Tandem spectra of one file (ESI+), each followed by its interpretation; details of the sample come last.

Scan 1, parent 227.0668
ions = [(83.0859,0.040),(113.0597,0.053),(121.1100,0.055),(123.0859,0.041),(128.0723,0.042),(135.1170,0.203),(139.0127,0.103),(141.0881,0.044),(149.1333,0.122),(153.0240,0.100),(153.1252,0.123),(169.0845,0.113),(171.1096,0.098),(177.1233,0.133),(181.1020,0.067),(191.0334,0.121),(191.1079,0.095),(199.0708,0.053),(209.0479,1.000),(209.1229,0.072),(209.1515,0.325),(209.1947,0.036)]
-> No annotation. Eluted at 13.6 min.

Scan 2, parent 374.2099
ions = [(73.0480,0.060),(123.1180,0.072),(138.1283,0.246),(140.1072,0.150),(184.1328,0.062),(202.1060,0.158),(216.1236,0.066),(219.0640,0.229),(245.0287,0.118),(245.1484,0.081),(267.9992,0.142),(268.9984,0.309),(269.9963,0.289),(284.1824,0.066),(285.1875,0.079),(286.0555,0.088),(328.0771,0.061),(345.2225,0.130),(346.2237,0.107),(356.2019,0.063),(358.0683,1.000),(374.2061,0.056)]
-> Small ions: 138.1283 C9H16N+, 123.1180 C9H15+. Eluted at 13.7 min.

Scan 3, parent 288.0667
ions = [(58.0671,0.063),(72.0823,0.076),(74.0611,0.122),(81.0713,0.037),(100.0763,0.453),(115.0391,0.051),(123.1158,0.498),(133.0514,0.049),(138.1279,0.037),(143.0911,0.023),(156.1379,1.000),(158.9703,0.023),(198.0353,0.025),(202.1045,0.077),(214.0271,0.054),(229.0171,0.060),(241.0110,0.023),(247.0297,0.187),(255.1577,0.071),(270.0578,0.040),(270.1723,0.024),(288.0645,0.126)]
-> Small ions: 115.0391 C5H7O3+, 74.0611 C3H8NO+. Eluted at 13.7 min.

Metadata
Instrument: TripleTOF 5600
Study design: Aspergillus sydowii was grown at optimal (1 M) and saturated (5.13 M) NaCl to study the metabolome under hypersaline stress. Culture supernatants were compared with their matching salt media controls without the fungus.
Preparation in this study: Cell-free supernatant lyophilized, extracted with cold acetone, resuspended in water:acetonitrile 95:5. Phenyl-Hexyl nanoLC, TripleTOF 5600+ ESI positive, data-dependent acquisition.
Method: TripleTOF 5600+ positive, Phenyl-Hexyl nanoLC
Run type: pooled QC
Title: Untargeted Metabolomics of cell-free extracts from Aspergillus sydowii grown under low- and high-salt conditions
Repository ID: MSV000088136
